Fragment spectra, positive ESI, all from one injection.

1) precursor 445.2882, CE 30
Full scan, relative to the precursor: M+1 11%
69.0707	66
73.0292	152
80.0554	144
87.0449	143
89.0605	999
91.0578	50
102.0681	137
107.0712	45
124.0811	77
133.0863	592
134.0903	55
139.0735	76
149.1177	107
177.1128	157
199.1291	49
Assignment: No formula scored well. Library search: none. Elutes at 2.7 min.

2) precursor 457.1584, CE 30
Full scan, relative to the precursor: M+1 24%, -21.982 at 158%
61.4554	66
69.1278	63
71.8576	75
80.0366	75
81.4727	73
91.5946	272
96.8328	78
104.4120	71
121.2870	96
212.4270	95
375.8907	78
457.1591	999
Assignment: The ion is C21H26N2NaO8+. Another ion of the same compound would help confirm this. Elutes at 2.7 min.

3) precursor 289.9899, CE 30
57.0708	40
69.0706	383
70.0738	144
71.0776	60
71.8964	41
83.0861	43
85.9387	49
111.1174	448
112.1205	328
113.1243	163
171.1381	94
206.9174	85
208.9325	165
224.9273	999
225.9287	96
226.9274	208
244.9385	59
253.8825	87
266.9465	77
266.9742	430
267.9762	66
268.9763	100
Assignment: Reads as inorganic or metal-containing ion. The spectrum may be mixed. Elutes at 2.8 min.

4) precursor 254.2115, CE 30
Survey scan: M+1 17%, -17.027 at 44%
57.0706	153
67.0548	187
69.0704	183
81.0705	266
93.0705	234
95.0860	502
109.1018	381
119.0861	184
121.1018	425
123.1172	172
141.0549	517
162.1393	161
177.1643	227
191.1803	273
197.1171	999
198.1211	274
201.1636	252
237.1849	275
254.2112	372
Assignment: C15H28NO2+; most likely C15H24O2 as [M+NH4]+. No structure assigned. Elutes at 3.3 min.
Peak assignments: 57.0706 C4H9+ | 67.0548 C5H7+ | 69.0704 C5H9+ | 81.0705 C6H9+ | 93.0705 C7H9+ | 95.0860 C7H11+ | 109.1018 C8H13+ | 119.0861 C9H11+ | 121.1018 C9H13+ | 123.1172 C9H15+ | 177.1643 C13H21+ (loss of C2H7NO2) | 191.1803 C14H23+ (loss of CH5NO2) | 201.1636 C15H21+ (loss of 2 H2O + NH3) | 237.1849 C15H25O2+ (loss of NH3) | 254.2112 precursor

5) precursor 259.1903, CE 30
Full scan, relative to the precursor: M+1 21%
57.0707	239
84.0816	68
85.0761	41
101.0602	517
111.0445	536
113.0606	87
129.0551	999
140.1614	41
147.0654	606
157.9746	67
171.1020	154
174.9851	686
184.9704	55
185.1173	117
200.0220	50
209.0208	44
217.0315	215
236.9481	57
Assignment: Tentatively dibutyladipate, CCCCOC(=O)CCCCC(=O)OCCCC (C14H26O4, [M+H]+). Elutes at 3.3 min.
Peak assignments: 57.0707 C4H9+ | 101.0602 C5H9O2+ | 111.0445 C6H7O2+ | 113.0606 C6H9O2+ | 129.0551 C6H9O3+ | 147.0654 C6H11O4+ | 171.1020 C9H15O3+ (loss of C5H12O) | 185.1173 C10H17O3+ (loss of C4H10O)
Structure candidates for C14H26O4 [M+H]+, most likely first: dibutyladipate, CCCCOC(=O)CCCCC(=O)OCCCC 0.54 | Diisobutyl adipate, CC(C)COC(=O)CCCCC(=O)OCC(C)C 0.19 | none of these 0.27

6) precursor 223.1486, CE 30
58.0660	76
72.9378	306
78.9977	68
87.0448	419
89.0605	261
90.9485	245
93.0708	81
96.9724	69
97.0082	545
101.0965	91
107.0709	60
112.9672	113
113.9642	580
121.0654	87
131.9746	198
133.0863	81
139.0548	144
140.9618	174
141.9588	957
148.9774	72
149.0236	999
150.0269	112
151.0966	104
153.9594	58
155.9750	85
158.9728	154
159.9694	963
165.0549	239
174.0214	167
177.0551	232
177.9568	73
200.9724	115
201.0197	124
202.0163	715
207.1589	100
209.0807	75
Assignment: No formula scored well. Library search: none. The spectrum may be mixed. Elutes at 3.4 min.

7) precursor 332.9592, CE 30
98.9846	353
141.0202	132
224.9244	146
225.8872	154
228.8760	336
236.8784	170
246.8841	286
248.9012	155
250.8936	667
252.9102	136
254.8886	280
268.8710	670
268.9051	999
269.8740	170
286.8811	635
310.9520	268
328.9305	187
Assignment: Reads as inorganic or metal-containing ion. Elutes at 3.9 min.

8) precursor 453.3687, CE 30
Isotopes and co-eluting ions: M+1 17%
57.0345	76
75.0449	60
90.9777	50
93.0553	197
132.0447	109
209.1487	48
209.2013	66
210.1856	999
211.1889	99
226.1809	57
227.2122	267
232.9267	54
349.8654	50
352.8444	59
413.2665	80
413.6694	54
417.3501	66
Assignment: Ranked ion formulas (unconfirmed): C26H49N2O4+, score 0.73. Top candidate: [M+H]+ of C26H48N2O4. Under C26H49N2O4+: main product ions: 227.2122 C13H27N2O+, 226.1809 C13H24NO2+, 210.1856 C13H24NO+, 209.2013 C13H25N2+, 132.0447 C8H6NO+, 93.0553 C3H9O3+, 75.0449 C3H7O2+, 57.0345 C3H5O+. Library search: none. Elutes at 4.1 min.

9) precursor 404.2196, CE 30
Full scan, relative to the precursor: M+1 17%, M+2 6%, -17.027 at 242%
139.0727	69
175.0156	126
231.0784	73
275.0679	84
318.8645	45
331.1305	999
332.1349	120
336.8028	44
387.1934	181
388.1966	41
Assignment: Reads as metal adduct ion. Elutes at 4.5 min.

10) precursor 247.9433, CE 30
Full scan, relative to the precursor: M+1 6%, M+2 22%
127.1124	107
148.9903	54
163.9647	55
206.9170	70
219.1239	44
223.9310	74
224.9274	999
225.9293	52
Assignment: Reads as inorganic or metal-containing ion. Elutes at 4.6 min.

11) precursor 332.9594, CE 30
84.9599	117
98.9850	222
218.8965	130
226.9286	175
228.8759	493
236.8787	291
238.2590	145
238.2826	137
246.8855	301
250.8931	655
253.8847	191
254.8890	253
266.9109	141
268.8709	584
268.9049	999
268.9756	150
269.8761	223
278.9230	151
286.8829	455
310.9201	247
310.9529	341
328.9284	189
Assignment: Reads as inorganic or metal-containing ion. Elutes at 4.8 min.

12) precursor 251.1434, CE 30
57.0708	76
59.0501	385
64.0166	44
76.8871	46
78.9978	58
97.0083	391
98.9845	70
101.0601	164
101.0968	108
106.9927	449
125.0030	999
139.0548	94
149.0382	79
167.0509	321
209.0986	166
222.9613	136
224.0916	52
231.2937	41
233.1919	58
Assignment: No formula scored well. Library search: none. The spectrum may be mixed. Elutes at 4.8 min.

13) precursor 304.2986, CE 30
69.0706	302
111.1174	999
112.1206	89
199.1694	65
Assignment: Ion formula probably C21H38N+. The spectrum may be mixed. Elutes at 5.3 min.
Peak assignments: 69.0706 C5H9+ | 111.1174 C8H15+

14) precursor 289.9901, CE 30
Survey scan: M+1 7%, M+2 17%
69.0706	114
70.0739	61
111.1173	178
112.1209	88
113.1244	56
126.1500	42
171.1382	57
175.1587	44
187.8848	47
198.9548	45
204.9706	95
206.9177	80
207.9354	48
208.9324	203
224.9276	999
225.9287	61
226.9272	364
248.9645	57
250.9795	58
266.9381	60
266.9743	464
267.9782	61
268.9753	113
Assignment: Reads as inorganic or metal-containing ion. Elutes at 5.6 min.

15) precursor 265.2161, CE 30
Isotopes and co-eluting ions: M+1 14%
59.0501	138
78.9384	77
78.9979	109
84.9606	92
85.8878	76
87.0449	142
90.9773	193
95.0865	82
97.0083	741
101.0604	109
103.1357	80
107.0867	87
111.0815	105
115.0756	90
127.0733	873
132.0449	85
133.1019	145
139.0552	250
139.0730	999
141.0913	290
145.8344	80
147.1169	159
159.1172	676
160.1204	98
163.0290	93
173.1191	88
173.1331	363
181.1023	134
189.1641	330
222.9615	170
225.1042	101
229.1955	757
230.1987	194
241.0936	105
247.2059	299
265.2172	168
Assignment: Ion formula probably C17H29O2+. Much of the strong signal is not assigned to this ion. Elutes at 6.0 min.

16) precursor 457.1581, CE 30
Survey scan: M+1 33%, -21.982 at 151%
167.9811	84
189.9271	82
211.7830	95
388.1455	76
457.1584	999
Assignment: The ion is C21H26N2NaO8+. Another ion of the same compound would help confirm this. Elutes at 6.0 min.

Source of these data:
Source given for the study: Reticulitermes speratus
Instrument: Q Exactive
This injection: sex: female; isolate: SQMC_MT552; tissue: Secondary queen midgut content
